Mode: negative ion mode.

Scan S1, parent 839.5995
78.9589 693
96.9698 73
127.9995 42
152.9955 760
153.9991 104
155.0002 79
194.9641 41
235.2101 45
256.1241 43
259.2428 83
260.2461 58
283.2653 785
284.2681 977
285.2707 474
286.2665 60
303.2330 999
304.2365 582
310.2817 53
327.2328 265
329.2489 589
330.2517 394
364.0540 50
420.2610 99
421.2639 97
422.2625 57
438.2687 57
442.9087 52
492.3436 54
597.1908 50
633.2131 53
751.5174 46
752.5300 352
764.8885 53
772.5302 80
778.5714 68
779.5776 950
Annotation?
The ion is C47H85NO9P-. What was isolated is the M+1 isotope of that ion. The spectrum may be mixed. Retention time: 17.8 min. Collision energy 30.

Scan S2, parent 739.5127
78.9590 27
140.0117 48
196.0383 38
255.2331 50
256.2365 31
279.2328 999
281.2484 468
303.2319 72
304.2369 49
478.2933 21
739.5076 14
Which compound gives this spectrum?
Probably PE 36:4, C41H74NO8P, as [M-H]-. What was isolated is the M+1 isotope of that ion. Confidence 0.84. Retention time: 17.9 min. Collision energy 30.

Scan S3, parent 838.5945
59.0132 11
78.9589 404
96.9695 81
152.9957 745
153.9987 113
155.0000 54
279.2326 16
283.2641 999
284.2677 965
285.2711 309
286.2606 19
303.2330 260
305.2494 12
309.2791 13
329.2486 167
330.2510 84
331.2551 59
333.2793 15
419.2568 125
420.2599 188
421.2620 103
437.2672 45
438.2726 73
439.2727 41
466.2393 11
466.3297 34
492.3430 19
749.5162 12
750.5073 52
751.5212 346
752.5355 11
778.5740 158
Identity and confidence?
C47H85NO9P-; most likely C46H84NO7P as [M+HCOO]-. No structure assigned. Class: Glycerophospholipids. This scan alone may not settle the call. Confidence 0.87. The spectrum may be mixed. Retention time: 17.8 min. Collision energy 30.
Peak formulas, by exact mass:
- 78.9589 O3P-
- 96.9695 H2O4P-
- 152.9957 C3H6O5P-
- 283.2641 C18H35O2-
- 303.2330 C20H31O2-
- 329.2486 C22H33O2-
- 419.2568 C21H40O6P-
- 421.2620 C27H35NO3-•
- 437.2672 C21H42O7P-
- 750.5073 C42H73NO8P- loss of C5H12O
- 778.5740 C45H81NO7P- loss of C2H4O2

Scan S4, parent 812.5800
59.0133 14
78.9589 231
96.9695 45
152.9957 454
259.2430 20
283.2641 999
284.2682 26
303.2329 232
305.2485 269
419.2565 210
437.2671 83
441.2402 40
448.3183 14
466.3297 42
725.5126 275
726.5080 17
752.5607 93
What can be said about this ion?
Ion formula probably C45H83NO9P-. Confidence 0.69. The spectrum may be mixed. Retention time: 17.8 min. Collision energy 30.
Peak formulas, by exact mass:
- 78.9589 O3P-
- 96.9695 H2O4P-
- 152.9957 C3H6O5P-
- 283.2641 C18H35O2-
- 303.2329 C20H31O2-
- 305.2485 C20H33O2-
- 419.2565 C21H40O6P-
- 437.2671 C21H42O7P-
- 441.2402 C23H38O6P-
- 466.3297 C23H49NO6P-
- 725.5126 C41H74O8P- loss of C4H9NO
- 752.5607 C43H79NO7P- loss of C2H4O2

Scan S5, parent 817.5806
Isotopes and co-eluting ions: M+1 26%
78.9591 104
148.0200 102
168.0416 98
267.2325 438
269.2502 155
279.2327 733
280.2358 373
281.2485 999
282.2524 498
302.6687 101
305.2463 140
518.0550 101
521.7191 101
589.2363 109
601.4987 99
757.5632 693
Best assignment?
Ion formula probably C44H83NO10P-. Retention time: 17.8 min. Collision energy 30.

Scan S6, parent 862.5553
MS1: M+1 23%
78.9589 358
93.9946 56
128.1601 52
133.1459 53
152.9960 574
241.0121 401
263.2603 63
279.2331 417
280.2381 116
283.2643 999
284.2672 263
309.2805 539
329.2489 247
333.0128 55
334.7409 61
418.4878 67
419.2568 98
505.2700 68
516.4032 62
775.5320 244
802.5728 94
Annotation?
Probably PI 36:2, C45H83O13P, as [M-H]-. What was isolated is the M+1 isotope of that ion. Confidence 0.89. Retention time: 17.8 min. Collision energy 30.

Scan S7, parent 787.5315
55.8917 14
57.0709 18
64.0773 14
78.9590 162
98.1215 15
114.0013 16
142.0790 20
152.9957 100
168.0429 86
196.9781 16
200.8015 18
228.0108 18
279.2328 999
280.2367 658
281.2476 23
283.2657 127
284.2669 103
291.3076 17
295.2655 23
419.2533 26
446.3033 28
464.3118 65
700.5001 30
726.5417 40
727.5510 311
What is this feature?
The ion is C42H77NO10P-. What was isolated is the M+1 isotope of that ion. The spectrum may be mixed. Retention time: 18.0 min. Collision energy 30.

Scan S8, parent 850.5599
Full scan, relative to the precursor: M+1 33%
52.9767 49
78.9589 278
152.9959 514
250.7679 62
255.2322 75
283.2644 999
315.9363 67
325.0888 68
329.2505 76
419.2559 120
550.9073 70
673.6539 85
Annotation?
Ion formula probably C47H81NO10P-. This scan alone may not settle the call. Confidence 0.80. Retention time: 17.8 min. Collision energy 30.
Peak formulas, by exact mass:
- 78.9589 O3P-
- 152.9959 C3H6O5P-
- 255.2322 C16H31O2-
- 283.2644 C18H35O2-
- 419.2559 C21H40O6P-

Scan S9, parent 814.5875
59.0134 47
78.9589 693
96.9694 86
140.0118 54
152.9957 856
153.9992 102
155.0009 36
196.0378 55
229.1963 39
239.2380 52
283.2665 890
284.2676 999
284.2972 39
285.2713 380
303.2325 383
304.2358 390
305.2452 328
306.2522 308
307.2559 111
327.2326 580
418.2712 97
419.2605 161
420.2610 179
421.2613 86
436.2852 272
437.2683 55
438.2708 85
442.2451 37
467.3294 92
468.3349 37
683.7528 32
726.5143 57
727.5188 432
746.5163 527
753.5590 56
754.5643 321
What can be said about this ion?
Ion formula probably C45H83NO9P-. What was isolated is the M+2 isotope of that ion. The spectrum may be mixed. Retention time: 17.8 min. Collision energy 30.

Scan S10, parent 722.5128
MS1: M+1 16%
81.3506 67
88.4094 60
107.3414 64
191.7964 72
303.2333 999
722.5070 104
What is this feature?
C41H73NO7P-; most likely C41H74NO7P as [M-H]-. No structure assigned. Class: Glycerophospholipids. This scan alone may not settle the call. Confidence 0.93. Retention time: 18.0 min. Collision energy 30.
Peak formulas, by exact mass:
- 303.2333 C20H31O2-
- 722.5070 C41H73NO7P- precursor

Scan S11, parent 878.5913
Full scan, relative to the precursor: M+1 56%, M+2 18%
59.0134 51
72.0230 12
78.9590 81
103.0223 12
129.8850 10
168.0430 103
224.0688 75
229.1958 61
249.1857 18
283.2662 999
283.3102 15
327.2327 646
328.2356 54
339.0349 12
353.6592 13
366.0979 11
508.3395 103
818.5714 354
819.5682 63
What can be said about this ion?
The ion is C49H85NO10P-. Class: Glycerophospholipids. Confidence 1.00. Retention time: 18.0 min. Collision energy 30.
Peak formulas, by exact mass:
- 59.0134 C2H3O2-
- 78.9590 O3P-
- 168.0430 C4H11NO4P-
- 224.0688 C7H15NO5P-
- 229.1958 C17H25-
- 327.2327 C22H31O2-
- 508.3395 C25H51NO7P-
- 818.5714 C47H81NO8P- loss of C2H4O2

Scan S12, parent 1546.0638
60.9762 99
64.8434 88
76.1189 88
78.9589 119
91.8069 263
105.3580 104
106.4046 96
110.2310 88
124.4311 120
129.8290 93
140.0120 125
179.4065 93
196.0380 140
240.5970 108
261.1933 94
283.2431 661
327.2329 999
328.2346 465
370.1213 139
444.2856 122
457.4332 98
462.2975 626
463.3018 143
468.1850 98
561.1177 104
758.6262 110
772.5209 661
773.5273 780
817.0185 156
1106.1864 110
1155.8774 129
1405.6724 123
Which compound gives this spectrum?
The ion is C90H151N2O14P2-. This ion alone may not settle the call. Retention time: 17.8 min. Collision energy 30.

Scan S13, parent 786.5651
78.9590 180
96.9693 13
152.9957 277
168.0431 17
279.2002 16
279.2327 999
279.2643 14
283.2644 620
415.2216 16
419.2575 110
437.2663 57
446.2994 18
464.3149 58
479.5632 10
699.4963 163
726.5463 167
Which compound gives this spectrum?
Ion formula probably C43H81NO9P-. Confidence 0.56. The spectrum may be mixed. Retention time: 17.8 min. Collision energy 30.
Peak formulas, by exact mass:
- 78.9590 O3P-
- 152.9957 C3H6O5P-
- 279.2327 C18H31O2-
- 283.2644 C18H35O2-
- 437.2663 C21H42O7P-
- 464.3149 C23H47NO6P-
- 699.4963 C39H72O8P- loss of C4H9NO
- 726.5463 C41H77NO7P- loss of C2H4O2

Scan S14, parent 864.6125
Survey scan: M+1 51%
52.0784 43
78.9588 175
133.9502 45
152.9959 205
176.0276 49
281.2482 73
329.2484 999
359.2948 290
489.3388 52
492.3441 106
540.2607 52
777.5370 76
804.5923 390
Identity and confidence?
C49H87NO9P-; most likely C48H86NO7P as [M+HCOO]-. No structure assigned. Class: Glycerophospholipids. Confidence 0.87. Retention time: 18.0 min. Collision energy 30.
Peak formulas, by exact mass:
- 78.9588 O3P-
- 152.9959 C3H6O5P-
- 281.2482 C18H33O2-
- 329.2484 C22H33O2-
- 359.2948 C24H39O2-
- 492.3441 C25H51NO6P-
- 804.5923 C47H83NO7P- loss of C2H4O2

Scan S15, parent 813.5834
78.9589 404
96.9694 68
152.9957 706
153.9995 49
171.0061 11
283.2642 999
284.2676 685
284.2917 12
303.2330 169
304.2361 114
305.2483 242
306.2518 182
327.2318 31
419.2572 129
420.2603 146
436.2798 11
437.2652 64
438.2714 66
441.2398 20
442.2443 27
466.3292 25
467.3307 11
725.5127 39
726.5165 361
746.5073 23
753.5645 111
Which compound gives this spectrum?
Probably PC O-36:4, C44H82NO7P, as [M+HCOO]-. What was isolated is the M+1 isotope of that ion. Confidence 0.89. The spectrum may be mixed. Retention time: 17.8 min. Collision energy 30.

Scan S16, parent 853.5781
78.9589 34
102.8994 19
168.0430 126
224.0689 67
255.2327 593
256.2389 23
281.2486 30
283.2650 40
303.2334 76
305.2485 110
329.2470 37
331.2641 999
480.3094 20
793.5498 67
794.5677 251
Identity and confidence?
Tentatively the lipid PC 38:5 (C46H82NO8P, [M+HCOO]-). What was isolated is the M+1 isotope of that ion. Confidence 0.50. Retention time: 18.0 min. Collision energy 30.

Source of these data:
MS platform: Thermo Q Exactive Orbitrap
Study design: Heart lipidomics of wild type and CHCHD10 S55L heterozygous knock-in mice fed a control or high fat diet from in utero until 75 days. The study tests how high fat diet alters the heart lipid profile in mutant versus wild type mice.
This injection: method: negative mode; run type: pooled QC; chromatography: Reversed phase; Imtakt Cadenza CD-C18 (150 x 2.1mm, 3um); material: Heart; treatment: Control Diet
Study: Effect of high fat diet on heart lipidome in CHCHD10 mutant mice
